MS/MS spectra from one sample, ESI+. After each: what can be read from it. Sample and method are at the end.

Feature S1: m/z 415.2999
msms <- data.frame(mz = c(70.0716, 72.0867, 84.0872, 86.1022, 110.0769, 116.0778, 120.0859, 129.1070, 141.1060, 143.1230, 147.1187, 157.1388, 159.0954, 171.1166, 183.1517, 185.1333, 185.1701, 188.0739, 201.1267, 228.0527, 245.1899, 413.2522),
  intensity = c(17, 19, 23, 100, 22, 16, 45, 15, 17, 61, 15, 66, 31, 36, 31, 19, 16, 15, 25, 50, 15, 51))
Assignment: By mass alone: 147.1187 C11H15+. Eluted at 3.8 min.

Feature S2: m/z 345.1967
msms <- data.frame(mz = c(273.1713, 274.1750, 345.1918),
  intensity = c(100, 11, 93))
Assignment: Ranked ion formulas (unconfirmed): C15H29N4O3S+ 0.12. Eluted at 4.1 min.

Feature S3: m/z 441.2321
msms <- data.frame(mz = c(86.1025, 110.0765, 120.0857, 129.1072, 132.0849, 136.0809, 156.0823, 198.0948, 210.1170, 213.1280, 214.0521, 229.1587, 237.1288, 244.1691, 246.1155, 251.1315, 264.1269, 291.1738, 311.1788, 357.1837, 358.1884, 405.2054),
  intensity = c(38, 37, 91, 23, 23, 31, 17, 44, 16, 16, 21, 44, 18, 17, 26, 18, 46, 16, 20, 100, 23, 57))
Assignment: By mass alone: 156.0823 C11H10N+. Eluted at 3.3 min.

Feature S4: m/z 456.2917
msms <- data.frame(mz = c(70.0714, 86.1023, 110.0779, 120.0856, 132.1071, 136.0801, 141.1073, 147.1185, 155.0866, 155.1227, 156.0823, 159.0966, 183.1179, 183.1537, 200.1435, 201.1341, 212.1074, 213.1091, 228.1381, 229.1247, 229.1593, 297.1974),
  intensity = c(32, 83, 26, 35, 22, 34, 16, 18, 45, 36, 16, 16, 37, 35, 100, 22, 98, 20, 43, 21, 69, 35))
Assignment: By mass alone: 156.0823 C11H10N+, 155.0866 C12H11+, 147.1185 C11H15+. Eluted at 3.6 min.

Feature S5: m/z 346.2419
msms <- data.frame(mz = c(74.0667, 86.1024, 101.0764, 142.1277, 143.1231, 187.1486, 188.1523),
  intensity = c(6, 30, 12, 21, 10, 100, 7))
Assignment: Ion formula probably C21H32NO3+. This scan alone may not settle the call. Estimated probability 0.66. Eluted at 3.4 min.
Peaks:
- 187.1486 = C14H19+

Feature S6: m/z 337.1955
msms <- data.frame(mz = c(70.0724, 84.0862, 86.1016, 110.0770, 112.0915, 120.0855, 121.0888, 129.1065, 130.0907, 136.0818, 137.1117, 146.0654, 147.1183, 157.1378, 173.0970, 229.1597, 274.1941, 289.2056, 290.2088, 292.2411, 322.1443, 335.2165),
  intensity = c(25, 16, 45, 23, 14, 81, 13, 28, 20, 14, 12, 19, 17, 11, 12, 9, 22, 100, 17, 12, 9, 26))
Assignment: Reads as calcium adduct ion (CaC14H35NO3S+). Estimated probability 0.59. Eluted at 3.2 min.

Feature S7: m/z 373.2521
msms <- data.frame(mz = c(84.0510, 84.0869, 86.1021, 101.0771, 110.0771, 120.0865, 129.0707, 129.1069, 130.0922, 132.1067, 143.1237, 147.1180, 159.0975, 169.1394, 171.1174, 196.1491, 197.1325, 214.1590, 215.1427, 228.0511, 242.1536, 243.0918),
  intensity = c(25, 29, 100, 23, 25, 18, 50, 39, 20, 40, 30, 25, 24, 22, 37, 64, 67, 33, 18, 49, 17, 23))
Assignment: By mass alone: 147.1180 C11H15+, 129.0707 C10H9+. Eluted at 3.3 min.

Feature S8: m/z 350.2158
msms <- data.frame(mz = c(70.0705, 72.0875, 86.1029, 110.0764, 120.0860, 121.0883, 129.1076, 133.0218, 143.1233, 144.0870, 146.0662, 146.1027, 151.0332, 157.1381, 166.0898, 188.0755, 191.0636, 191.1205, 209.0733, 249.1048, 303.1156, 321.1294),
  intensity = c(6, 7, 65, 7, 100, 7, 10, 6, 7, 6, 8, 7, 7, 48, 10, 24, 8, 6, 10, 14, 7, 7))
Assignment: Ion formula probably C20H32NO2S+. This scan alone may not settle the call. Much of the strong signal is not assigned to this ion. Eluted at 3.7 min.

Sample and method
Organism: Mus musculus
Instrument: impact
Material: feces
Treatment: Trypanosoma cruzi infection (CL+Luc)
Infection phase: post
Health: Chagas disease (infected)
Time: day 17 post-infection
Method: LC-MS C18 positive ESI, maXis Impact
Latitude and longitude as deposited: 32.84 N, 117.26 W
Extract: 50% methanol
